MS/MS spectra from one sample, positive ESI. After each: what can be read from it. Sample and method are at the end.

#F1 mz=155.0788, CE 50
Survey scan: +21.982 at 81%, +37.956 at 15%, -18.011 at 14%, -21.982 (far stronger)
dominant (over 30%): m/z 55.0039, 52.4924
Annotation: The ion is C5H12N2NaO2+. This ion alone may not settle the call. Elutes at 13.8 min.

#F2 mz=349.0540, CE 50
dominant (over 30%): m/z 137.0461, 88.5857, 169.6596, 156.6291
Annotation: The ion is C10H14N4O8P+. This scan alone may not settle the call. Some main peaks are unassigned, so the spectrum may be mixed. Elutes at 14.4 min.

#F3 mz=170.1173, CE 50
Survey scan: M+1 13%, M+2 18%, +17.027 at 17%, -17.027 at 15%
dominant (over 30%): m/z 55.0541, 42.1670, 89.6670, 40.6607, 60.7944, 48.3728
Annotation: The ion is C9H16NO2+. This scan alone may not settle the call. Some main peaks are unassigned, so the spectrum may be mixed. Elutes at 14.4 min.

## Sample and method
Instrument: Thermo Orbitrap Exploris 240
Run type: pooled QC
Run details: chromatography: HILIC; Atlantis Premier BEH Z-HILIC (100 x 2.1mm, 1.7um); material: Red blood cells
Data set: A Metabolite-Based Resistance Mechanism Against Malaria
